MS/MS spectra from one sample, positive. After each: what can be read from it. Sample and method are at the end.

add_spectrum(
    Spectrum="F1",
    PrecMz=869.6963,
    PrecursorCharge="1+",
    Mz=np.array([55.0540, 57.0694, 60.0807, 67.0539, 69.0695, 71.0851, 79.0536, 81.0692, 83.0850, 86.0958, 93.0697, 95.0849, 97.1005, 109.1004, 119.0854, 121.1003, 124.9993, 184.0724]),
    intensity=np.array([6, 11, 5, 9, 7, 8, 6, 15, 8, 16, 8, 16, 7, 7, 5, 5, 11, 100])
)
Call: By mass alone: 121.1003 C9H13+, 109.1004 C8H13+, 97.1005 C7H13+, 95.0849 C7H11+, 93.0697 C7H9+, 86.0958 C5H12N+, 83.0850 C6H11+, 81.0692 C6H9+, 79.0536 C6H7+, 71.0851 C5H11+, 69.0695 C5H9+, 67.0539 C5H7+, 60.0807 C3H10N+, 57.0694 C4H9+, 55.0540 C4H7+. It comes off at 816 s.

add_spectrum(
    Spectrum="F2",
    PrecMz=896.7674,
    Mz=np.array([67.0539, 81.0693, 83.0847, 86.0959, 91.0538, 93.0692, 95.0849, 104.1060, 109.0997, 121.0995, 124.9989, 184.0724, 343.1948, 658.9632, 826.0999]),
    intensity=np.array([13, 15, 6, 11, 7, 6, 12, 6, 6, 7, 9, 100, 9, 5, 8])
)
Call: By mass alone: 104.1060 C5H14NO+, 95.0849 C7H11+, 93.0692 C7H9+, 91.0538 C7H7+, 86.0959 C5H12N+, 83.0847 C6H11+, 81.0693 C6H9+, 67.0539 C5H7+. It comes off at 828 s.

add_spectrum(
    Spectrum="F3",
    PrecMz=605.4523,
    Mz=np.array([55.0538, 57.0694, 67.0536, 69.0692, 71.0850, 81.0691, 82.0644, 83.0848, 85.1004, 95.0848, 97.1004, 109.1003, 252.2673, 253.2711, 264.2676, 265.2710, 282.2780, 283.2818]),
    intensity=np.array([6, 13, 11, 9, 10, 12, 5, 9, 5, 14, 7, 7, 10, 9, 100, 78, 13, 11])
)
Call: By mass alone: 109.1003 C8H13+, 97.1004 C7H13+, 95.0848 C7H11+, 83.0848 C6H11+, 81.0691 C6H9+, 71.0850 C5H11+, 69.0692 C5H9+, 67.0536 C5H7+, 57.0694 C4H9+, 55.0538 C4H7+. It comes off at 839 s.

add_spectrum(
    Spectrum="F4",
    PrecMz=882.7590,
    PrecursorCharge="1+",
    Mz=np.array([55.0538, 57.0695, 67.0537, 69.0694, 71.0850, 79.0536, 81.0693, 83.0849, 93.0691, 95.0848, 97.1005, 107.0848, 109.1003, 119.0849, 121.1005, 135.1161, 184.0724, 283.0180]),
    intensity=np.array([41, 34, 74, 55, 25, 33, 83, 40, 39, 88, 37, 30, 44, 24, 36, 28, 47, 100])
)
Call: By mass alone: 135.1161 C10H15+, 121.1005 C9H13+, 119.0849 C9H11+, 109.1003 C8H13+, 107.0848 C8H11+, 97.1005 C7H13+, 95.0848 C7H11+, 93.0691 C7H9+, 83.0849 C6H11+, 81.0693 C6H9+, 79.0536 C6H7+, 71.0850 C5H11+, 69.0694 C5H9+, 67.0537 C5H7+, 57.0695 C4H9+, 55.0538 C4H7+. It comes off at 819 s.

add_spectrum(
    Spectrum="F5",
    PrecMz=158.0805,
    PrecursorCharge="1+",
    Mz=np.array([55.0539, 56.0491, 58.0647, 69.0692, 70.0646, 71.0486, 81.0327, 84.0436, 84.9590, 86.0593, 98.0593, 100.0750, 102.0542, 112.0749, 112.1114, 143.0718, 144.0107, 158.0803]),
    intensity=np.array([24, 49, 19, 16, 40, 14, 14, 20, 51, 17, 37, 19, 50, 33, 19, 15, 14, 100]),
    label=["C4H7+", "C3H6N+", "C3H8N+", "C5H9+ loss of C2H3NO3", "C4H8N+ loss of C3H4O3", "C4H7O+ loss of C3H5NO2", "C5H5O+ loss of C2H7NO2", "C4H6NO+ loss of C3H6O2", "", "C4H8NO+ loss of C3H4O2", "C5H8NO+ loss of C2H4O2", "C5H10NO+ loss of C2H2O2", "C4H8NO2+ loss of C3H4O", "C6H10NO+ loss of CH2O2", "", "", "", "C7H12NO3+ precursor"]
)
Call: The ion is C7H12NO3+. It comes off at 831 s.

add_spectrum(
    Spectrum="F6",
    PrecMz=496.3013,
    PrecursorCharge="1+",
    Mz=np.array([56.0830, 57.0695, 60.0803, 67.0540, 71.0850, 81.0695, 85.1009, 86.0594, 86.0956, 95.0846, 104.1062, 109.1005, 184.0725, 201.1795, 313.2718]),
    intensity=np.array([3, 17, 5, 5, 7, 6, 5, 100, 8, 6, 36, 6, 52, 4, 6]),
    label=["", "C4H9+", "C3H10N+", "C5H7+", "C5H11+", "C6H9+", "C6H13+", "C4H8NO+", "C5H12N+", "C7H11+", "C5H14NO+", "C8H13+", "C5H15NO4P+", "", "C19H37O3+"]
)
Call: Ion C23H47NO8P+, likely [M+H]+ of C23H46NO8P; structure open. It comes off at 810 s.
Chance of each structure for C23H46NO8P [M+H]+: CCCCCCCCCCCCCCCC(=O)OCC(O)COP(=O)(O)OCCNC(C)=O (0.24); none of these (0.76)

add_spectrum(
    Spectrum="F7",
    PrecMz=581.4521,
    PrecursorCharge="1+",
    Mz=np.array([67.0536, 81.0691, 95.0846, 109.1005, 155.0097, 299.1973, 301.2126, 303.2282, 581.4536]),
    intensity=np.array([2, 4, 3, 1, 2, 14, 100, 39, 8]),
    label=["", "", "", "", "", "C20H27O2+", "C18H30NaO2+", "C18H32NaO2+", "C36H62NaO4+ precursor"]
)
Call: Ion C36H62NaO4+, likely [M+Na]+ of C36H62O4; structure open. It comes off at 815 s.
Chance of each structure for C36H62O4 [M+Na]+: FAHFA 18:2/18:2, CCCCCC=CCC=CCCCCCCCC(=O)OC(C=CCC=CCCCCC)CCCCCCC(=O)O (0.26); Ricinoleic acid-C18:3, CCCCCC=CCC=CCC=CCCCCC(=O)OC(CC=CCCCCCCCC(=O)O)CCCCCC (0.20); CCCCCC=CCC=CCCCCCCCC(=O)OC(C=CC=CCCCCCCCC(=O)O)CCCCC (0.11); CCCCCC=CCC=CCCCCCCCC(=O)OC(CC=CCC=CCCCCCCCC(=O)O)CCC (0.04); CCCCCC=CC=CC(CCCCCCCC(=O)O)OC(=O)CCCCCCCC=CCC=CCCCCC (0.04); none of these (0.35)

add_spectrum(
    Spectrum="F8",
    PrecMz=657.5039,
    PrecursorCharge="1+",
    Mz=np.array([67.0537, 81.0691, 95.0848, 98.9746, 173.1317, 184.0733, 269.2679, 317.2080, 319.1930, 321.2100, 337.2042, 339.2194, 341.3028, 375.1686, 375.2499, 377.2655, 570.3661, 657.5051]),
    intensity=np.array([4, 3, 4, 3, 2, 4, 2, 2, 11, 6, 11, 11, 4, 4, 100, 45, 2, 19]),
    label=["C5H7+", "", "", "", "", "", "", "", "", "", "", "", "C21H41O3+", "", "C23H35O4+", "C23H37O4+", "", "C39H70NaO6+ precursor"]
)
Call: Ion formula probably C39H70NaO6+. It comes off at 812 s.

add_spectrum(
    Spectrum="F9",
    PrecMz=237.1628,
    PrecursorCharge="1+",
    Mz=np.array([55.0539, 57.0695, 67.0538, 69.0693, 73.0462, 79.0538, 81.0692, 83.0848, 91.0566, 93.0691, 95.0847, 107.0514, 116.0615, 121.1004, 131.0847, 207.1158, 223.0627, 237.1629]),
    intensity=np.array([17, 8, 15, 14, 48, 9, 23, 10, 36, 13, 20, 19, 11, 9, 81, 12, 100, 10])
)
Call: Likely aluminium adduct ion: AlC11H25NONa+. It comes off at 816 s.

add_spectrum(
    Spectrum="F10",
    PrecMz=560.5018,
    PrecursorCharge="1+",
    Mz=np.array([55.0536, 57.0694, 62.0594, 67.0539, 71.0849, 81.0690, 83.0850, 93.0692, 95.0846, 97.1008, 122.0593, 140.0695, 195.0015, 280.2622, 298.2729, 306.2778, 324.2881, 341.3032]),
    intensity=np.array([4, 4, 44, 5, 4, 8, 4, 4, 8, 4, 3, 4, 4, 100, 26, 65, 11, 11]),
    label=["", "C4H9+", "C2H8NO+", "C5H7+", "", "C6H9+", "", "", "C7H11+", "C7H13+", "", "", "", "C18H34NO+", "C18H36NO2+", "C20H36NO+", "C20H38NO2+", "C21H41O3+"]
)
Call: Ion formula probably C36H66NO3+. It comes off at 821 s.

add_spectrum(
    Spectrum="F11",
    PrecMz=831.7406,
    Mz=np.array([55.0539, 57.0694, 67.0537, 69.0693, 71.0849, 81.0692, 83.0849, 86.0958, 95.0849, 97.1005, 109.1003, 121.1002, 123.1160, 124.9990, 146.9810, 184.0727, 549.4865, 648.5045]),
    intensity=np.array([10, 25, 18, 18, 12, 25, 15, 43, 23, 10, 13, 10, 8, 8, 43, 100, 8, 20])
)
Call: By mass alone: 123.1160 C9H15+, 121.1002 C9H13+, 109.1003 C8H13+, 97.1005 C7H13+, 95.0849 C7H11+, 86.0958 C5H12N+, 83.0849 C6H11+, 81.0692 C6H9+, 71.0849 C5H11+, 69.0693 C5H9+, 67.0537 C5H7+, 57.0694 C4H9+, 55.0539 C4H7+. It comes off at 833 s.

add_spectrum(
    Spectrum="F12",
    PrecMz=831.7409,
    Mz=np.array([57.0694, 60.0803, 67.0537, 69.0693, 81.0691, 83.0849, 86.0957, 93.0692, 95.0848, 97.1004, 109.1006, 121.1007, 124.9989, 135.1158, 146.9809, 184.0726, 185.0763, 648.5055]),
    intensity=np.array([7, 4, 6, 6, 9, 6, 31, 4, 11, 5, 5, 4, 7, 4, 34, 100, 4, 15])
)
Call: By mass alone: 95.0848 C7H11+, 86.0957 C5H12N+, 83.0849 C6H11+, 81.0691 C6H9+, 69.0693 C5H9+, 67.0537 C5H7+, 57.0694 C4H9+. It comes off at 798 s.

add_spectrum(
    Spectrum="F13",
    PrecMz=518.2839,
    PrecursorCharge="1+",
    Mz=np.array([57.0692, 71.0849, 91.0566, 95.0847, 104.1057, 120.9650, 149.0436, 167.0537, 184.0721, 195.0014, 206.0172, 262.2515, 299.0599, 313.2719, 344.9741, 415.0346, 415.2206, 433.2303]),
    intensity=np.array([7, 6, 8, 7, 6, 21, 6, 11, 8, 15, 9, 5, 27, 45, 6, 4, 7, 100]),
    label=["C4H9+", "C5H11+", "", "C7H11+", "C5H14NO+", "", "C5H9O5+", "", "", "C3H9NaO6P+", "C4H10NNaO5P+", "C18H32N+", "", "C19H37O3+", "", "", "C21H36O6P+", ""]
)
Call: [M+Na]+ of C23H46NO8P; a weak lead is CCCCCCCCCCCCCCCC(=O)OCC(O)COP(=O)(O)OCCNC(C)=O or something close to it. It comes off at 814 s.
Chance of each structure for C23H46NO8P [M+Na]+: CCCCCCCCCCCCCCCC(=O)OCC(O)COP(=O)(O)OCCNC(C)=O (0.52); none of these (0.48)

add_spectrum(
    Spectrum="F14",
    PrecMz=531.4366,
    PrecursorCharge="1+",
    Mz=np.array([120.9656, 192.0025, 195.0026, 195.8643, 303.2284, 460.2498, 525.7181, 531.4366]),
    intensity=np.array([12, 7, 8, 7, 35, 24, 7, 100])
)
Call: Ion formula probably C32H60NaO4+. It comes off at 826 s.

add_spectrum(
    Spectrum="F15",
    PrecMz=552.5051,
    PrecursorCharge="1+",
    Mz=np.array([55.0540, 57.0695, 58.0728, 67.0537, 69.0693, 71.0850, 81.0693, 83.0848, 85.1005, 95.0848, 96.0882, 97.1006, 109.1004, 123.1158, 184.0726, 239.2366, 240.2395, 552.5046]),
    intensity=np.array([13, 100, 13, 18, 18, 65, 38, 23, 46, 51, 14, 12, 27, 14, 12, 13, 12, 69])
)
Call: Ion formula probably C35H67O4+. It comes off at 836 s.

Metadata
MS platform: Orbitrap Fusion Lumos
Method: C18 HSS T3, positive mode
Run type: blank
Study: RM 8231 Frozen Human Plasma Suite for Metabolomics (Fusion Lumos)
